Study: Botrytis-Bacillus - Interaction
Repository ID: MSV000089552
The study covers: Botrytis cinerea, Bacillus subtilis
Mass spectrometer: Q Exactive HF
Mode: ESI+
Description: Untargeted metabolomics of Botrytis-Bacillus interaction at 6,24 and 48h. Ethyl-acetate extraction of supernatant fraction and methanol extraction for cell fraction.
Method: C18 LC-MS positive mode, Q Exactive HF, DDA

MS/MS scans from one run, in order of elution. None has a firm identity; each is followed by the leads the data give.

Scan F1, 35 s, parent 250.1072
232.0965 / 100.0% "C13H14NO3+", 204.1020 / 63.7% "C12H14NO2+", 153.0782 / 58.8% "C8H11NO2+•", 250.1081 / 35.4% "C13H16NO4+ precursor", 152.0704 / 33.4% "C8H10NO2+", 84.0450 / 11.5% "C4H6NO+", 140.0705 / 11.5% "C7H10NO2+", 168.0654 / 11.0% "C8H10NO3+", 224.2641 / 10.6%, 222.1132 / 8.1% "C12H16NO3+", 166.0537 / 7.3%, 176.1069 / 6.6% "C11H14NO+", 178.0872 / 6.6% "C10H12NO2+", 56.0224 / 5.6%
Likely formula C13H15NO4 ([M+H]+, ion C13H16NO4+).

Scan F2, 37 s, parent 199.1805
74.0970 / 100.0% "C4H12N+", 100.0760 / 31.3% "C5H10NO+", 199.1806 / 24.0% "C11H23N2O+ precursor", 153.0659 / 19.0%, 181.0496 / 8.5%, 153.0538 / 5.9%, 72.0449 / 5.6% "C3H6NO+", 139.0392 / 5.0%, 125.0605 / 4.9%, 83.0861 / 4.0% "C6H11+", 111.0439 / 3.8%, 182.0436 / 3.3%, 55.0550 / 3.2%, 72.0813 / 2.9%, 117.1016 / 2.6%, 125.0705 / 2.6%, 110.0246 / 2.5%, 129.0546 / 2.4%, 135.0799 / 2.3%, 69.0341 / 2.3%, 117.0704 / 2.1%
Likely formula C11H22N2O ([M+H]+, ion C11H23N2O+). This scan alone may not settle the call.
Candidates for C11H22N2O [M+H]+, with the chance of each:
- 3-cyclohexyl-1,1-diethylurea, CCN(CC)C(=O)NC1CCCCC1, p=0.26
- none of these, p=0.74

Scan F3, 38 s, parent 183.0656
183.0649 / 100.0% "C9H11O4+ precursor", 72.0815 / 61.6%, 84.0449 / 47.7%, 137.0599 / 46.2% "C8H9O2+", 123.0441 / 33.4% "C7H7O2+", 109.0647 / 27.8% "C7H9O+", 95.0496 / 26.3% "C6H7O+", 165.0548 / 25.7% "C9H9O3+", 138.0916 / 24.0%, 130.9822 / 22.6%, 81.0704 / 14.8% "C6H9+", 116.9665 / 10.7%, 55.0549 / 10.6% "C4H7+", 141.0549 / 10.1% "C7H9O3+", 67.0550 / 9.7% "C5H7+", 91.0548 / 9.0% "C7H7+", 93.0701 / 7.1% "C7H9+", 125.0234 / 6.7% "C6H5O3+", 101.0234 / 6.6% "C4H5O3+", 155.9747 / 6.6%, 144.9973 / 6.5%, 158.9764 / 6.4%, 95.8836 / 6.3%, 105.0322 / 6.3%, 81.0337 / 5.5% "C5H5O+"
Likely formula C9H10O4 ([M+H]+, ion C9H11O4+).
